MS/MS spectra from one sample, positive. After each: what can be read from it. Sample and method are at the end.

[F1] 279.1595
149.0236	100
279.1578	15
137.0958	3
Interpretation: Tentatively Dibutyl phthalate, CCCCOC(=O)c1ccccc1C(=O)OCCCC or a related isomer (C16H22O4, [M+H]+). Confidence 0.51. Eluted at 9.2 min.
Peak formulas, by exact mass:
- 279.1578 C16H23O4+ precursor
- 149.0236 C8H5O3+ (loss of C8H18O)
Structure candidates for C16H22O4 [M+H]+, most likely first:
- Dibutyl phthalate, CCCCOC(=O)c1ccccc1C(=O)OCCCC, p=0.51
- Diisobutyl phthalate, CC(C)COC(=O)c1ccccc1C(=O)OCC(C)C, p=0.07
- MEHP, CCCCC(CC)COC(=O)c1ccccc1C(=O)O, p=0.05
- something else, p=0.37

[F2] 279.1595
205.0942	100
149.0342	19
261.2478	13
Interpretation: Ion formula C16H23O4+; adduct and structure open. This scan alone may not settle the call. Much of the strong signal is not assigned to this ion. Eluted at 9.3 min.

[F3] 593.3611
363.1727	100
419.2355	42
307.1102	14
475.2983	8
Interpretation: Candidate ion formulas, none certain: C33H54O7P+, score 0.63; C38H50NaO4+, score 0.09. The first would be C33H53O7P as [M+H]+. Under C33H54O7P+: fragments: 475.2983 C28H44O4P+, 419.2355 C24H36O4P+, 363.1727 C20H28O4P+, 307.1102 C16H20O4P+. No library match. Eluted at 9.4 min.

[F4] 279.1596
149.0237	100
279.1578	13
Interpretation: Tentatively Dibutyl phthalate, CCCCOC(=O)c1ccccc1C(=O)OCCCC or a related isomer (C16H22O4, [M+H]+). Class: Benzene and substituted derivatives. Confidence 0.51. Eluted at 9.4 min.
Peak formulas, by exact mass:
- 279.1578 C16H23O4+ precursor
- 149.0237 C8H5O3+ (loss of C8H18O)
Structure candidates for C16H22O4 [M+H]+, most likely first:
- Dibutyl phthalate, CCCCOC(=O)c1ccccc1C(=O)OCCCC, p=0.51
- Diisobutyl phthalate, CC(C)COC(=O)c1ccccc1C(=O)OCC(C)C, p=0.07
- MEHP, CCCCC(CC)COC(=O)c1ccccc1C(=O)O, p=0.05
- something else, p=0.37

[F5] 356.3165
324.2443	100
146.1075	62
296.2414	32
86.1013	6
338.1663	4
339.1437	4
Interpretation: Ion formula C21H42NO3+; adduct and structure open. This scan alone may not settle the call. Much of the strong signal is not assigned to this ion. Eluted at 9.6 min.

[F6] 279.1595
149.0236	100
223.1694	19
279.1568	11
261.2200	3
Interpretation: Tentatively Dibutyl phthalate, CCCCOC(=O)c1ccccc1C(=O)OCCCC or a related isomer (C16H22O4, [M+H]+). Confidence 0.50. Eluted at 9.7 min.
Peak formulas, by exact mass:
- 279.1568 C16H23O4+ precursor
- 223.1694 C14H23O2+ (loss of C2O2)
- 149.0236 C8H5O3+ (loss of C8H18O)
Structure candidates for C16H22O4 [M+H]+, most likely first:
- Dibutyl phthalate, CCCCOC(=O)c1ccccc1C(=O)OCCCC, p=0.50
- Diisobutyl phthalate, CC(C)COC(=O)c1ccccc1C(=O)OCC(C)C, p=0.07
- MEHP, CCCCC(CC)COC(=O)c1ccccc1C(=O)O, p=0.05
- something else, p=0.38

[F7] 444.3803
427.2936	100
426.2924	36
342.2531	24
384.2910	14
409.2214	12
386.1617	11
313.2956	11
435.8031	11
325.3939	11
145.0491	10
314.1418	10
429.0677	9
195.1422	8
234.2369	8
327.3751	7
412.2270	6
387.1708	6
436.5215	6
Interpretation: Tentative composition C24H50N3O4+. This scan alone may not settle the call. Much of the strong signal is not assigned to this ion. Eluted at 9.8 min.

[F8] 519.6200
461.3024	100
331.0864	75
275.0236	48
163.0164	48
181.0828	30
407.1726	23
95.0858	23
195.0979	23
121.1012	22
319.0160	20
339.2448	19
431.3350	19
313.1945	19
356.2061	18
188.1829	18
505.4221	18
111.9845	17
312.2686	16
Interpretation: Low-mass fragments fit 121.1012 C9H13+, 95.0858 C7H11+. No formula scored well. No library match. Eluted at 9.8 min.

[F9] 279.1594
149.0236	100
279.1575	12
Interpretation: Tentatively Dibutyl phthalate, CCCCOC(=O)c1ccccc1C(=O)OCCCC or a related isomer (C16H22O4, [M+H]+). Confidence 0.52. Eluted at 9.9 min.
Peak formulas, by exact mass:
- 279.1575 C16H23O4+ precursor
- 149.0236 C8H5O3+ (loss of C8H18O)
Structure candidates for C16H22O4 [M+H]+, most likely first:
- Dibutyl phthalate, CCCCOC(=O)c1ccccc1C(=O)OCCCC, p=0.52
- Diisobutyl phthalate, CC(C)COC(=O)c1ccccc1C(=O)OCC(C)C, p=0.07
- MEHP, CCCCC(CC)COC(=O)c1ccccc1C(=O)O, p=0.05
- something else, p=0.36

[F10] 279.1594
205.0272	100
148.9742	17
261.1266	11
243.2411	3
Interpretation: Ion formula C16H23O4+; adduct and structure open. This scan alone may not settle the call. Much of the strong signal is not assigned to this ion. Eluted at 9.9 min.

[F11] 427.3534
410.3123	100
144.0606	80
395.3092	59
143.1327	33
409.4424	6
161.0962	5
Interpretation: Ion formula C24H47N2O4+; adduct and structure open. This scan alone may not settle the call. Much of the strong signal is not assigned to this ion. Eluted at 9.9 min.

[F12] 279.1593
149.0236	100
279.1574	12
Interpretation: Tentatively Dibutyl phthalate, CCCCOC(=O)c1ccccc1C(=O)OCCCC or a related isomer (C16H22O4, [M+H]+). Class: Benzene and substituted derivatives. Confidence 0.51. Eluted at 10.0 min.
Peak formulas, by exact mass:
- 279.1574 C16H23O4+ precursor
- 149.0236 C8H5O3+ (loss of C8H18O)
Structure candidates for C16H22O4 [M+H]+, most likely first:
- Dibutyl phthalate, CCCCOC(=O)c1ccccc1C(=O)OCCCC, p=0.51
- Diisobutyl phthalate, CC(C)COC(=O)c1ccccc1C(=O)OCC(C)C, p=0.07
- MEHP, CCCCC(CC)COC(=O)c1ccccc1C(=O)O, p=0.05
- something else, p=0.37

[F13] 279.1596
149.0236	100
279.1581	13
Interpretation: C16H23O4+; most likely C16H22O4 as [M+H]+. No structure assigned. This scan alone may not settle the call. Confidence 0.90. Eluted at 10.2 min.
Peak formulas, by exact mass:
- 279.1581 C16H23O4+ precursor
- 149.0236 C8H5O3+ (loss of C8H18O)
Structure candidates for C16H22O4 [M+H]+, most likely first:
- Dibutyl phthalate, CCCCOC(=O)c1ccccc1C(=O)OCCCC, p=0.24
- Diisobutyl phthalate, CC(C)COC(=O)c1ccccc1C(=O)OCC(C)C, p=0.05
- Octyl hydrogen phthalate, CCCCCCCCOC(=O)c1ccccc1C(=O)O, p=0.04
- something else, p=0.67

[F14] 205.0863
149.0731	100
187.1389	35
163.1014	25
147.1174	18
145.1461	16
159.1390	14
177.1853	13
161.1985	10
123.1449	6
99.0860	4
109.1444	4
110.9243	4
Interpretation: Tentative composition C12H13O3+. This scan alone may not settle the call. Much of the strong signal is not assigned to this ion. Eluted at 10.3 min.

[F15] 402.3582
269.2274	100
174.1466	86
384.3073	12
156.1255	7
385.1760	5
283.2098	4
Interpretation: Ion formula C23H48NO4+; adduct and structure open. This scan alone may not settle the call. Eluted at 10.3 min.

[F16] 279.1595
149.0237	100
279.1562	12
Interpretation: C16H23O4+; most likely C16H22O4 as [M+H]+. No structure assigned. Confidence 0.78. Eluted at 10.4 min.
Peak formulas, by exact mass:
- 149.0237 C8H5O3+ (loss of C8H18O)
Structure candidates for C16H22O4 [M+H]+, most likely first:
- Dibutyl phthalate, CCCCOC(=O)c1ccccc1C(=O)OCCCC, p=0.30
- Octyl hydrogen phthalate, CCCCCCCCOC(=O)c1ccccc1C(=O)O, p=0.07
- Diisobutyl phthalate, CC(C)COC(=O)c1ccccc1C(=O)OCC(C)C, p=0.07
- something else, p=0.56

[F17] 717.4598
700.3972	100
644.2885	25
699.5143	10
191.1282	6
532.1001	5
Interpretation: Tentative composition C42H61N4O6+. This scan alone may not settle the call. Much of the strong signal is not assigned to this ion. Eluted at 10.5 min.

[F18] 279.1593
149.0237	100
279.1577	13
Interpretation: Tentatively Dibutyl phthalate, CCCCOC(=O)c1ccccc1C(=O)OCCCC or a related isomer (C16H22O4, [M+H]+). Confidence 0.52. Eluted at 10.6 min.
Peak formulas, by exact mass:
- 279.1577 C16H23O4+ precursor
- 149.0237 C8H5O3+ (loss of C8H18O)
Structure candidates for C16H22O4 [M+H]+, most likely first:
- Dibutyl phthalate, CCCCOC(=O)c1ccccc1C(=O)OCCCC, p=0.52
- Diisobutyl phthalate, CC(C)COC(=O)c1ccccc1C(=O)OCC(C)C, p=0.07
- MEHP, CCCCC(CC)COC(=O)c1ccccc1C(=O)O, p=0.05
- something else, p=0.36

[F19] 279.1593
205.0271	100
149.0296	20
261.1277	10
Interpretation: Ion formula C16H23O4+; adduct and structure open. This scan alone may not settle the call. Much of the strong signal is not assigned to this ion. Eluted at 10.6 min.

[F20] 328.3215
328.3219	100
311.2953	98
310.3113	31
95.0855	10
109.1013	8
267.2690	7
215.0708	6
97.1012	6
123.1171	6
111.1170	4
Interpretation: [M+H]+ of C20H41NO2; probably NAE 18:0, CCCCCCCCCCCCCCCCCC(=O)NCCO or a near isomer. Confidence 0.70. Eluted at 10.7 min.
Peak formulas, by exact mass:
- 328.3219 C20H42NO2+ precursor
- 311.2953 C20H39O2+ (loss of NH3)
- 310.3113 C20H40NO+ (loss of H2O)
- 267.2690 C18H35O+ (loss of C2H7NO)
- 123.1171 C9H15+
- 111.1170 C8H15+
- 109.1013 C8H13+
- 97.1012 C7H13+
- 95.0855 C7H11+
Structure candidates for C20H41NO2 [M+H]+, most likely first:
- NAE 18:0, CCCCCCCCCCCCCCCCCC(=O)NCCO, p=0.70
- something else, p=0.30

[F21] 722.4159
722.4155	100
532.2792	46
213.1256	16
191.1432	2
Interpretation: Tentatively Antioxidant TH-1790, Cc1cc(C(C)(C)C)c(O)c(C)c1Cn1c(=O)n(Cc2c(C)cc(C(C)(C)C)c(O)c2C)c(=O)n(Cc2c(C)cc(C(C)(C)C)c(O)c2C)c1=O (C42H57N3O6, [M+Na]+). Confidence 0.57. Eluted at 10.7 min.
Peak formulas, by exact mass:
- 722.4155 C42H57N3NaO6+ precursor
- 532.2792 C29H39N3NaO5+ (loss of C13H18O)
- 213.1256 C13H18NaO+
- 191.1432 C13H19O+
Structure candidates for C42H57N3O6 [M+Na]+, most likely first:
- Antioxidant TH-1790, Cc1cc(C(C)(C)C)c(O)c(C)c1Cn1c(=O)n(Cc2c(C)cc(C(C)(C)C)c(O)c2C)c(=O)n(Cc2c(C)cc(C(C)(C)C)c(O)c2C)c1=O, p=0.57
- CCc1cc(Cn2c(=O)n(Cc3cc(CC)c(O)c(C(C)(C)C)c3)c(=O)n(Cc3cc(CC)c(O)c(C(C)(C)C)c3)c2=O)cc(C(C)(C)C)c1O, p=0.04
- CC(C)c1cc(Cn2c(=O)n(Cc3cc(C(C)C)c(O)c(C(C)C)c3)c(=O)n(Cc3cc(C(C)C)c(O)c(C(C)C)c3)c2=O)cc(C(C)C)c1O, p=0.04
- something else, p=0.35

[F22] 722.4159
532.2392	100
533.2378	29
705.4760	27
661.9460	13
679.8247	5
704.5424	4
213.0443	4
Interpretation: Tentative composition C42H57N3NaO6+. This scan alone may not settle the call. Eluted at 10.7 min.

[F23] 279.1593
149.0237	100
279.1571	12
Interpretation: Tentatively Dibutyl phthalate, CCCCOC(=O)c1ccccc1C(=O)OCCCC or a related isomer (C16H22O4, [M+H]+). Confidence 0.52. Eluted at 10.8 min.
Peak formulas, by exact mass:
- 279.1571 C16H23O4+ precursor
- 149.0237 C8H5O3+ (loss of C8H18O)
Structure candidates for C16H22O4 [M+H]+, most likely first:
- Dibutyl phthalate, CCCCOC(=O)c1ccccc1C(=O)OCCCC, p=0.52
- Diisobutyl phthalate, CC(C)COC(=O)c1ccccc1C(=O)OCC(C)C, p=0.07
- MEHP, CCCCC(CC)COC(=O)c1ccccc1C(=O)O, p=0.05
- something else, p=0.36

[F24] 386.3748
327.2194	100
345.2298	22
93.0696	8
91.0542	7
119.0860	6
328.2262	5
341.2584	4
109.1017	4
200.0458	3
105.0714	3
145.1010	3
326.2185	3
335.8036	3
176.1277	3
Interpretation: Low-mass fragments fit 119.0860 C9H11+, 93.0696 C7H9+, 91.0542 C7H7+. No formula scored well. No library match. Eluted at 10.9 min.

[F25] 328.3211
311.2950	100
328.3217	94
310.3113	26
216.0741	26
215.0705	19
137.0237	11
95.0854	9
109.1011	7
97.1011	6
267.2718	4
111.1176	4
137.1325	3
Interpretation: [M+H]+ of C20H41NO2; probably NAE 18:0, CCCCCCCCCCCCCCCCCC(=O)NCCO or a near isomer. Class: Organonitrogen compounds. Confidence 0.72. Eluted at 10.9 min.
Peak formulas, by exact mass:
- 328.3217 C20H42NO2+ precursor
- 311.2950 C20H39O2+ (loss of NH3)
- 310.3113 C20H40NO+ (loss of H2O)
- 109.1011 C8H13+
- 97.1011 C7H13+
- 95.0854 C7H11+
Structure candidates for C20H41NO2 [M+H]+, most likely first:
- NAE 18:0, CCCCCCCCCCCCCCCCCC(=O)NCCO, p=0.72
- something else, p=0.28

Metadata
Instrument: LTQ Velos ETD
Preparation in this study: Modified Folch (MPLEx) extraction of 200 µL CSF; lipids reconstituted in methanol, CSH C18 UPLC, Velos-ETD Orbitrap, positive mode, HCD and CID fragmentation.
Run type: pooled QC
Method: lipidomics LC-MS/MS positive mode
Title: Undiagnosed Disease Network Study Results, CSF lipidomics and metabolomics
